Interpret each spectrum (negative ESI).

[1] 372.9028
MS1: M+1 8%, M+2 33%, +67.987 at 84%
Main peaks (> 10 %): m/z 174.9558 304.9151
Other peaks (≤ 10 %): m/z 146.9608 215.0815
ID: Reads as inorganic or metal-containing ion. (p = 0.80). Retention time: 5.2 min. Collision energy 25.

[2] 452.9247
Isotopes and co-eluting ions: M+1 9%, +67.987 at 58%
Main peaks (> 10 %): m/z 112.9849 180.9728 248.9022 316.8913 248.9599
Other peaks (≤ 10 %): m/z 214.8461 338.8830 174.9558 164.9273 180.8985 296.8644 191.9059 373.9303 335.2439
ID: Reads as inorganic or metal-containing ion. (p = 0.80). Retention time: 5.2 min. Collision energy 25.

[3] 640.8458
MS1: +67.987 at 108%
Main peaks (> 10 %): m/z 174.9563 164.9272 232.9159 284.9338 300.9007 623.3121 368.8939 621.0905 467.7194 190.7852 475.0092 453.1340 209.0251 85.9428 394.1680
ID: Reads as inorganic or metal-containing ion. (p = 0.65). Retention time: 5.2 min. Collision energy 25.

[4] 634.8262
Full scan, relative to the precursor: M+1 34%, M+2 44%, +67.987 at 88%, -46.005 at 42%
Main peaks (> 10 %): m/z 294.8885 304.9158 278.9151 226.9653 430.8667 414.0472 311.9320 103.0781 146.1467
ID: Reads as inorganic or metal-containing ion. (p = 0.65). Retention time: 5.2 min. Collision energy 25.

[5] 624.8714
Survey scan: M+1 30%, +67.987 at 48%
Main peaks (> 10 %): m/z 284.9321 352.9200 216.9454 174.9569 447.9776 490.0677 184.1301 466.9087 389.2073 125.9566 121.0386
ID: Reads as inorganic or metal-containing ion. (p = 0.80). Retention time: 5.3 min. Collision energy 25.

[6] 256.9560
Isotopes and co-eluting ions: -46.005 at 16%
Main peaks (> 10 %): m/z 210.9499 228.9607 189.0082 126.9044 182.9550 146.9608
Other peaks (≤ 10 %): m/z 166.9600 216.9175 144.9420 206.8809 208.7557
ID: Reads as inorganic or metal-containing ion. (p = 0.80). Retention time: 5.2 min. Collision energy 25.

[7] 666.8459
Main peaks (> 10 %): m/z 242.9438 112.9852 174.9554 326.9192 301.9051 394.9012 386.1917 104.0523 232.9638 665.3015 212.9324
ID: Reads as inorganic or metal-containing ion. (p = 0.80). Retention time: 5.2 min. Collision energy 25.

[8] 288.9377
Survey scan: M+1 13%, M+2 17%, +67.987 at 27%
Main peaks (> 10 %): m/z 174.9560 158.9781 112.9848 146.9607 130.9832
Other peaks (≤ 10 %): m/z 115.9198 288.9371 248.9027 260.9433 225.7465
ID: Reads as inorganic or metal-containing ion. (p = 0.80). Retention time: 5.3 min. Collision energy 25.

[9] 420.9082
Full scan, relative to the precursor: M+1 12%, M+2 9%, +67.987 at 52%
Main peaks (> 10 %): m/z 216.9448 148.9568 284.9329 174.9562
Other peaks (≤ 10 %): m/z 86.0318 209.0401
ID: Reads as inorganic or metal-containing ion. (p = 0.80). Retention time: 5.2 min. Collision energy 25.

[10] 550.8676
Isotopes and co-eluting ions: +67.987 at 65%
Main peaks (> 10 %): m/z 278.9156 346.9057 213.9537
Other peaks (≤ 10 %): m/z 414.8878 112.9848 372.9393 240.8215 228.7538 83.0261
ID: Reads as inorganic or metal-containing ion. (p = 0.80). Retention time: 5.2 min. Collision energy 25.

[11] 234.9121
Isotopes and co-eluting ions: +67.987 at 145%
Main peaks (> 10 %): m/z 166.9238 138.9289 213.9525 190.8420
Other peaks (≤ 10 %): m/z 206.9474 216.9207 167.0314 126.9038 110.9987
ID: Reads as inorganic or metal-containing ion. (p = 0.80). Retention time: 5.2 min. Collision energy 25.

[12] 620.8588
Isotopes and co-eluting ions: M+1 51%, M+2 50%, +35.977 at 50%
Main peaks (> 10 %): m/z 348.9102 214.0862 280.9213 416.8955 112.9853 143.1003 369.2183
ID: Reads as inorganic or metal-containing ion. (p = 0.80). Retention time: 5.3 min. Collision energy 25.

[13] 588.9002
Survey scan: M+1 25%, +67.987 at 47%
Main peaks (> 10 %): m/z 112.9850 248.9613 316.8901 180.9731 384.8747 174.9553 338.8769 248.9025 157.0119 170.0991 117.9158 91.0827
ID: Reads as inorganic or metal-containing ion. (p = 0.80). Retention time: 5.2 min. Collision energy 25.

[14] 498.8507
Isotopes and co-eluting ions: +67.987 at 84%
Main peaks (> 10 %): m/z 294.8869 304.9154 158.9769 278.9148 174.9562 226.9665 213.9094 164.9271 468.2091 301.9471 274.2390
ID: Reads as inorganic or metal-containing ion. (p = 0.80). Retention time: 5.2 min. Collision energy 25.

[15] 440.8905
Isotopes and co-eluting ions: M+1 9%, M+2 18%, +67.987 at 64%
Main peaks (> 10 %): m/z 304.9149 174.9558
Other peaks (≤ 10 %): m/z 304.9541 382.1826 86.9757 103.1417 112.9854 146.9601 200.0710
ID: Reads as inorganic or metal-containing ion. A better scan would help confirm this. (p = 0.78). Retention time: 5.2 min. Collision energy 25.

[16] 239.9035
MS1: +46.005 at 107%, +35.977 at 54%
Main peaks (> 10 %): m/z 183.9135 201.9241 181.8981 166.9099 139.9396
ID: Reads as inorganic or metal-containing ion. (p = 0.80). Retention time: 5.2 min. Collision energy 25.

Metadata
Species: Homo sapiens
Acquired on: ABI Sciex 6600 TripleTOF
Study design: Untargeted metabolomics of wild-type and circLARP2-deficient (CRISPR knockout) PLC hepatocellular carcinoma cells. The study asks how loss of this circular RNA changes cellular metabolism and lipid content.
Material: Cultured cells
Genotype: circLARP2 knockout
Strain: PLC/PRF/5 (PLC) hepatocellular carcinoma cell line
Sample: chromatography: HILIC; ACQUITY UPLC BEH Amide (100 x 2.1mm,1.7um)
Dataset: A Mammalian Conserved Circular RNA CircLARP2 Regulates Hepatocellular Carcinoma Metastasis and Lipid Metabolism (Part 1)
